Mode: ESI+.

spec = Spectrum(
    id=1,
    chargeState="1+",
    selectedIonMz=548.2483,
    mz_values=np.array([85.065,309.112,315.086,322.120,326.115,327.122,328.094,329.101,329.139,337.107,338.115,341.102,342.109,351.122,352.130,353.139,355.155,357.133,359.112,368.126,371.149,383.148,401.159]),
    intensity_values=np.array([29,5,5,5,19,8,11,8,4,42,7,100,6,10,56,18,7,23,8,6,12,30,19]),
    label=["C5H9O+","C19H17O4+","C17H15O6+","","C19H18O5+•","C19H19O5+","C18H16O6+•","C18H17O6+","","","","C19H17O6+","","","C21H20O5+•","C21H21O5+","C21H23O5+","C20H21O6+","C19H19O7+","","C21H23O6+","C22H23O6+","C22H25O7+"]
)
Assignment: [M+NH4]+ of C28H34O10; probably Gomisin D, COc1cc2c(c(OC)c1OC)-c1c3cc4c(c1OCC(C)C(C)(O)C(=O)OC2C(C)(O)C(C)C3)OCO4 or a near isomer. Likely class: Tannins. tR 337 s.
Structure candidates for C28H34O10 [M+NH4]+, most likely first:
- Gomisin D, COc1cc2c(c(OC)c1OC)-c1c3cc4c(c1OCC(C)C(C)(O)C(=O)OC2C(C)(O)C(C)C3)OCO4, p=32%
- none of these, p=68%

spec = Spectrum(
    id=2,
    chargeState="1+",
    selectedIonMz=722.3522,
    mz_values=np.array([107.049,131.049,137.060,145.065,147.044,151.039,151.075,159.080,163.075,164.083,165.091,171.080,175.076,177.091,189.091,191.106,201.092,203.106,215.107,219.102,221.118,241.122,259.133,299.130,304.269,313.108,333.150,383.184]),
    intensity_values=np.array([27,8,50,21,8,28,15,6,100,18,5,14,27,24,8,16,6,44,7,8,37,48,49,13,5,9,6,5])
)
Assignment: Candidate ion formulas, none certain: C40H52NO11+ 0.53. The first would be C40H51NO11 as [M+H]+. Assuming C40H52NO11+: fragments: 313.108 C18H17O5+, 259.133 C16H19O3+, 241.122 C16H17O2+, 221.118 C13H17O3+, 219.102 C13H15O3+, 215.107 C14H15O2+, 203.106 C13H15O2+, 201.092 C13H13O2+, 191.106 C12H15O2+, 189.091 C12H13O2+, 177.091 C11H13O2+, 175.076 C11H11O2+, 171.080 C12H11O+, 165.091 C10H13O2+, 163.075 C10H11O2+, 159.080 C11H11O+, 151.075 C9H11O2+, 151.039 C8H7O3+, 147.044 C9H7O2+, 145.065 C10H9O+, 137.060 C8H9O2+, 131.049 C9H7O+, 107.049 C7H7O+. tR 351 s.

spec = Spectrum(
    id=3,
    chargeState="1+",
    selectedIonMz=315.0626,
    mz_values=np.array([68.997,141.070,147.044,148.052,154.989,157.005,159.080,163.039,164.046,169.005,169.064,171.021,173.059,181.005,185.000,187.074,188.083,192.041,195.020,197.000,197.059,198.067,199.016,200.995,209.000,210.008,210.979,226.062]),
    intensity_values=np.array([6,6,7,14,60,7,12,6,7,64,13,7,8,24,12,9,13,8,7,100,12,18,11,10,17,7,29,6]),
    label=["C3HO2+","C11H9+","C9H7O2+","C9H8O2+•","C7H4ClO2+","C7H6ClO2+","C11H11O+","C9H7O3+","","C8H6ClO2+","C12H9O+","C8H8ClO2+","C11H9O2+","C9H6ClO2+","C8H6ClO3+","C12H11O2+","C12H12O2+•","","C10H8ClO2+","C9H6ClO3+","C13H9O2+","C13H10O2+•","C9H8ClO3+","C8H6ClO4+","C10H6ClO3+","","C9H4ClO4+",""]
)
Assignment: [M+H]+ of C14H15ClO6; a weak lead is CC(O)CC(O)Cc1cc2c(Cl)c(O)cc(O)c2c(=O)o1 or something close to it. tR 199 s.
Structure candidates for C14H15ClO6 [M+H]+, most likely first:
- CC(O)CC(O)Cc1cc2c(Cl)c(O)cc(O)c2c(=O)o1, p=22%
- CC(O)CC(O)Cc1cc2cc(O)c(Cl)c(O)c2c(=O)o1 (in silico), p=4%
- none of these, p=74%

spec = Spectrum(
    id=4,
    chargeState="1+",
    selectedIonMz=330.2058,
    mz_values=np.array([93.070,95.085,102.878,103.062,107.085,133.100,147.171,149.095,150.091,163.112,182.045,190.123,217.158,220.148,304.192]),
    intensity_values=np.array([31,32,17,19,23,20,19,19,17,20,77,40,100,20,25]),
    label=["C7H9+","C7H11+","","","C8H11+","C10H13+","","C10H13O+","C9H12NO+","C11H15O+","","C12H16NO+","C15H21O+","",""]
)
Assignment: Tentative composition C20H28NO3+. tR 343 s.
Structure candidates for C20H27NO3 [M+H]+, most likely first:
- Trilostane, CC12CCC3C(CCC45OC4C(=O)C(C#N)CC35C)C1CCC2O, p=22%
- CC12CC(C#N)C(=O)C(O)=C1CCC1C2CCC2(C)C(O)CCC12, p=7%
- none of these, p=71%

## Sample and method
Preparation in this study: LC-accurate mass MS/MS in positive ESI mode with a PFP column; mixtures of compound standards.
Run details: method: positive ESI, PFP column; run type: standard; material: mixture of reference compounds (metabolites and exposome chemicals)
Data set: 2022 CASMI Contest - Raw Data
